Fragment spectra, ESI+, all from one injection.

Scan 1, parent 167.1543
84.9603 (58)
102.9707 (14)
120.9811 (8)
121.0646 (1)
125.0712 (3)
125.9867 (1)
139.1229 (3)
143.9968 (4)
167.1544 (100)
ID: Reads as inorganic or metal-containing ion. This scan alone may not settle the call. (p = 0.78). RT = 0.5 min

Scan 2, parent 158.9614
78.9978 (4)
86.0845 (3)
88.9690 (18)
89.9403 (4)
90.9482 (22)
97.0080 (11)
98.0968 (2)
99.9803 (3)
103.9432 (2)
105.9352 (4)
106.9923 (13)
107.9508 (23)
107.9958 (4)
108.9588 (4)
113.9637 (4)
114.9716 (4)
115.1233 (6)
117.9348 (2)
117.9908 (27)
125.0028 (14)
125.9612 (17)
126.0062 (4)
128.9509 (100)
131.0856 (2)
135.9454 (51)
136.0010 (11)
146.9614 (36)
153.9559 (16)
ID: Reads as inorganic or metal-containing ion. (p = 0.80). RT = 0.5 min

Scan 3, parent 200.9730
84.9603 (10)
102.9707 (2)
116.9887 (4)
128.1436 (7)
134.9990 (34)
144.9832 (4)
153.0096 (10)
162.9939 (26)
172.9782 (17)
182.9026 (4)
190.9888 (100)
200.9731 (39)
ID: Likely calcium adduct ion: CaC8H3NO3+. (p = 0.93). RT = 0.5 min

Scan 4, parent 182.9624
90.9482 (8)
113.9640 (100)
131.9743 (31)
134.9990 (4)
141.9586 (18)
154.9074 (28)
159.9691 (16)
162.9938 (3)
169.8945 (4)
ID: Reads as inorganic or metal-containing ion. (p = 0.80). RT = 0.5 min

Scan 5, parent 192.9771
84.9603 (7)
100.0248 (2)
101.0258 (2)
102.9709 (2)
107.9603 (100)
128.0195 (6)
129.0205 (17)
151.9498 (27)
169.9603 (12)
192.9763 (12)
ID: Likely calcium adduct ion: CaC3H4N3O3Na+. (p = 0.76). RT = 0.5 min

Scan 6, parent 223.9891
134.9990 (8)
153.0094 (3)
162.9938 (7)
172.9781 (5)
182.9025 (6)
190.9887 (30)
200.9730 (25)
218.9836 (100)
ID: Reads as metal adduct ion. (p = 0.58). RT = 0.5 min

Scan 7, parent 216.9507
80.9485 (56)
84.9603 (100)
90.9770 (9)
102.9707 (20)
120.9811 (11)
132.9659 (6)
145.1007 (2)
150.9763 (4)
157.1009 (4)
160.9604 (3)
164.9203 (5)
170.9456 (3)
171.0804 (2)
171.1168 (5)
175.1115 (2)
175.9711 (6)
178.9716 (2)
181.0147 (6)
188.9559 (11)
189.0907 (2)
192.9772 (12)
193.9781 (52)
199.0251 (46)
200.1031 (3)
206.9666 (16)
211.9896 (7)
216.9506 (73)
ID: Reads as inorganic or metal-containing ion. (p = 0.80). RT = 0.6 min

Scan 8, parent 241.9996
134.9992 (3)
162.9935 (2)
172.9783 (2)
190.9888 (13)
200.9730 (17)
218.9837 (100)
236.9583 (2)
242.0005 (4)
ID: Reads as inorganic or metal-containing ion. (p = 0.80). RT = 0.6 min

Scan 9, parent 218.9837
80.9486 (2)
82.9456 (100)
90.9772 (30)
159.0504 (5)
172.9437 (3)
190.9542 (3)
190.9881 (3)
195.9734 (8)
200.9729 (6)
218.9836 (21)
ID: Reads as inorganic or metal-containing ion. (p = 0.80). RT = 0.6 min

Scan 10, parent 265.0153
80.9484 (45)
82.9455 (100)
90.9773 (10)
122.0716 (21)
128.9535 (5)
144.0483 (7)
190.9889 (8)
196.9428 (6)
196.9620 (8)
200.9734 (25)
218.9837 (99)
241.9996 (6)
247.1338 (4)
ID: Reads as inorganic or metal-containing ion. (p = 0.80). RT = 0.6 min

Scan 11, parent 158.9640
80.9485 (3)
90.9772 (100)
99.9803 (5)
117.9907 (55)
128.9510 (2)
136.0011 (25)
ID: Reads as inorganic or metal-containing ion. This scan alone may not settle the call. (p = 0.78). RT = 0.6 min

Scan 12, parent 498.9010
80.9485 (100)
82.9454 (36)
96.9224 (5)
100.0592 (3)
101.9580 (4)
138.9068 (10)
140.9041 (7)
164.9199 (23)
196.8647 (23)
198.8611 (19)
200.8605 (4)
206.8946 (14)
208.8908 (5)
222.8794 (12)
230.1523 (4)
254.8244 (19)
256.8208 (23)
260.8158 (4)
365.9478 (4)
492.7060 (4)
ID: Reads as inorganic or metal-containing ion. (p = 0.80). RT = 0.6 min

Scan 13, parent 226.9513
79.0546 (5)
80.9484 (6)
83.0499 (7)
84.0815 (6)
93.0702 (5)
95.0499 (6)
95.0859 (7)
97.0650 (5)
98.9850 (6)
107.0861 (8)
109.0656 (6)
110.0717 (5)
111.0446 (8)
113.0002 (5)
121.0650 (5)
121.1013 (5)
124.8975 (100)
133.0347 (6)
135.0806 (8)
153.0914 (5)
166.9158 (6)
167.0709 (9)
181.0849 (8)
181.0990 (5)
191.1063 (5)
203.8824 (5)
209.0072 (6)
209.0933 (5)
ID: Reads as inorganic or metal-containing ion. This scan alone may not settle the call. (p = 0.78). RT = 0.6 min

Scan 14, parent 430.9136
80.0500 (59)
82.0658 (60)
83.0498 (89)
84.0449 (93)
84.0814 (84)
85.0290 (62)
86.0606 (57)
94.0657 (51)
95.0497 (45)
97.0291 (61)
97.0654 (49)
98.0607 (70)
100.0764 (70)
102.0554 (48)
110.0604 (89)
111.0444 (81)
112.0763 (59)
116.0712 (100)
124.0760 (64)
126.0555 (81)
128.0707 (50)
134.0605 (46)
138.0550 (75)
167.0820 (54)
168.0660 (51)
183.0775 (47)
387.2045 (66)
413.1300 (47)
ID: Reads as inorganic or metal-containing ion. This scan alone may not settle the call. (p = 0.78). RT = 0.6 min

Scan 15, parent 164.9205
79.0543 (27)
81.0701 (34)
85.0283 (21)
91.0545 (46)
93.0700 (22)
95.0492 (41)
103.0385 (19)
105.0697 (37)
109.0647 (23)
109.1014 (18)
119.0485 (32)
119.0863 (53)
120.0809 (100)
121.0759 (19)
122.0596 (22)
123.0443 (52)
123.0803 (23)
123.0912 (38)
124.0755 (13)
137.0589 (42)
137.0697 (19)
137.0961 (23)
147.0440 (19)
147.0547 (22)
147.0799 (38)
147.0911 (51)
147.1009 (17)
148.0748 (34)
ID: Formula: undetermined. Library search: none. RT = 0.6 min

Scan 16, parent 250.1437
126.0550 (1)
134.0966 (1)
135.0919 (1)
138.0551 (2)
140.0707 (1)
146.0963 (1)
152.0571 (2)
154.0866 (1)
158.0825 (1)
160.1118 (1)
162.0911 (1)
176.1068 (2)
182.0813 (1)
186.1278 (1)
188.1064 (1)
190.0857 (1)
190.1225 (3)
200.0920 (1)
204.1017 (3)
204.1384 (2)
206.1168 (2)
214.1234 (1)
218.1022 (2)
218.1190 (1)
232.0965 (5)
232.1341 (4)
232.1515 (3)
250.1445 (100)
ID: Composition C14H20NO3+; not identified further. (p = 0.95). RT = 0.6 min.
Assigned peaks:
- m/z 126.0550 C6H8NO2+ (C8H12O lost)
- m/z 134.0966 C9H12N+ (C5H8O3 lost)
- m/z 138.0551 C7H8NO2+ (C7H12O lost)
- m/z 140.0707 C7H10NO2+ (C7H10O lost)
- m/z 146.0963 C10H12N+ (C4H8O3 lost)
- m/z 154.0866 C8H12NO2+ (C6H8O lost)
- m/z 158.0825 C7H12NO3+ (C7H8 lost)
- m/z 160.1118 C11H14N+ (C3H6O3 lost)
- m/z 162.0911 C10H12NO+ (C4H8O2 lost)
- m/z 176.1068 C11H14NO+ (C3H6O2 lost)
- m/z 182.0813 C9H12NO3+ (C5H8 lost)
- m/z 186.1278 C13H16N+ (CH2O2 + H2O lost)
- m/z 190.1225 C12H16NO+ (C2H4O2 lost)
- m/z 204.1017 C12H14NO2+ (C2H6O lost)
- m/z 204.1384 C13H18NO+ (CH2O2 lost)
- m/z 214.1234 C14H16NO+ (2 H2O lost)
- m/z 218.1190 C13H16NO2+ (CH4O lost)
- m/z 232.1341 C14H18NO2+ (H2O lost)
- m/z 250.1445 C14H20NO3+ (precursor)

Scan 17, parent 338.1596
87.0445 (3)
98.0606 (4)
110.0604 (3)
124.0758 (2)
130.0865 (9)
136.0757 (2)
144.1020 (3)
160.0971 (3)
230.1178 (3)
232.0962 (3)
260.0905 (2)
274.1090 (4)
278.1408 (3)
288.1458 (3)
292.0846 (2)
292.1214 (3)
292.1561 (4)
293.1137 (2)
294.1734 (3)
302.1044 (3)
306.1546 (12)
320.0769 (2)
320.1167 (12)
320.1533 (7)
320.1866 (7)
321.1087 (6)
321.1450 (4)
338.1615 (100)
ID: Best ion formula, uncertain: C17H24NO6+. Another ion of the same compound would help confirm this. RT = 0.6 min

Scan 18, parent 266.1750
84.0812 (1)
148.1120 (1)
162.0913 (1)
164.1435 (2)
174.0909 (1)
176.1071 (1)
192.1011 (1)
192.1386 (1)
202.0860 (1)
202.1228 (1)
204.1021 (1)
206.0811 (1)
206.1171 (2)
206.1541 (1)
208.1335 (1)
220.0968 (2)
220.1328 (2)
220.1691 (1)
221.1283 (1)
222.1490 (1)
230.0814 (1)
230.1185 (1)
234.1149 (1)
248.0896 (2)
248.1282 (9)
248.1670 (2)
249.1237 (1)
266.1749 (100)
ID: Best ion formula, uncertain: C15H24NO3+. RT = 0.6 min

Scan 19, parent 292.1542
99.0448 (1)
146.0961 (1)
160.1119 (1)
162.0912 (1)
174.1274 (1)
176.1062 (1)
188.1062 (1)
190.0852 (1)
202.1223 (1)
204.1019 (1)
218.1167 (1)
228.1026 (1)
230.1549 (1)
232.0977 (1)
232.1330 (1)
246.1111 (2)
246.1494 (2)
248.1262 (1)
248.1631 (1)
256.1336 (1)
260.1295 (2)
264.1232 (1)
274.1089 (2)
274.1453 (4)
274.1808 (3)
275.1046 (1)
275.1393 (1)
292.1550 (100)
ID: Ion C16H22NO4+, likely [M+H]+ of C16H21NO4; structure open. (p = 0.72). RT = 0.7 min.
Assigned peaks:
- m/z 99.0448 C5H7O2+ (C11H15NO2 lost)
- m/z 146.0961 C10H12N+ (C6H10O4 lost)
- m/z 160.1119 C11H14N+ (C5H8O4 lost)
- m/z 162.0912 C10H12NO+ (C6H10O3 lost)
- m/z 174.1274 C12H16N+ (C4H6O4 lost)
- m/z 204.1019 C12H14NO2+ (C4H8O2 lost)
- m/z 228.1026 C14H14NO2+ (C2H8O2 lost)
- m/z 230.1549 C15H20NO+ (CH2O3 lost)
- m/z 232.0977 C13H14NO3+ (C3H8O lost)
- m/z 246.1494 C15H20NO2+ (CH2O2 lost)
- m/z 256.1336 C16H18NO2+ (2 H2O lost)
- m/z 260.1295 C15H18NO3+ (CH4O lost)
- m/z 264.1232 C14H18NO4+ (C2H4 lost)
- m/z 274.1453 C16H20NO3+ (H2O lost)
- m/z 292.1550 C16H22NO4+ (precursor)
Ranked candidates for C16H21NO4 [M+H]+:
- 4-cyano-4-(3,4-dimethoxyphenyl)-5-methylhexanoic acid, COc1ccc(C(C#N)(CCC(=O)O)C(C)C)cc1OC, p=0.15
- something else, p=0.85

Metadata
Source given for the study: environmental samples
Mass spectrometer: Q Exactive
Study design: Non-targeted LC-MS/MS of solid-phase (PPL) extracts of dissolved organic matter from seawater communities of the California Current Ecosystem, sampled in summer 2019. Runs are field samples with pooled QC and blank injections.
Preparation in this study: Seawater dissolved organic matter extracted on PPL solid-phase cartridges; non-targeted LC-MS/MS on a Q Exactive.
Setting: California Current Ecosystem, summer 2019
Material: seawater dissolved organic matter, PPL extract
Extract: PPL solid-phase extraction
Project: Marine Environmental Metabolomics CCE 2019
